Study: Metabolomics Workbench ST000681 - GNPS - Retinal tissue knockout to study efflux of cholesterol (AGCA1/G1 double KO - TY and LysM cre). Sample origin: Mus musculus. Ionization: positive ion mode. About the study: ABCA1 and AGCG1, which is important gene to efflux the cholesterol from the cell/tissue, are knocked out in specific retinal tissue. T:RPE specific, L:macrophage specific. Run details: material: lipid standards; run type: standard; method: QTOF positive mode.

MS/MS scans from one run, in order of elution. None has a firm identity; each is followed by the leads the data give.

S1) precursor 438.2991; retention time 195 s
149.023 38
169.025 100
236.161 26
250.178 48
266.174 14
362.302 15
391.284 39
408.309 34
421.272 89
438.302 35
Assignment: Mass differences fit NH3 to 421.272. Candidate ion formulas, none certain: C21H45NO6P+, score 0.38; C26H41NNaO3+, score 0.11.

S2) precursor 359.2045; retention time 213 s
149.021 7
173.114 5
231.159 24 C12H23O4+
249.170 14 C12H25O5+
261.120 10
266.173 30
313.198 13 C15H30NaO5+
341.309 7
342.099 9
359.204 100 C16H32NaO7+ precursor
Assignment: Tentative composition C16H32NaO7+. Another ion of the same compound would help confirm this. Confidence 0.78.

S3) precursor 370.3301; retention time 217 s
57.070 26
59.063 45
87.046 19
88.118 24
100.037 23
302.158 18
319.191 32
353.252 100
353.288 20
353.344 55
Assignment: By mass alone: 57.070 C4H9+.
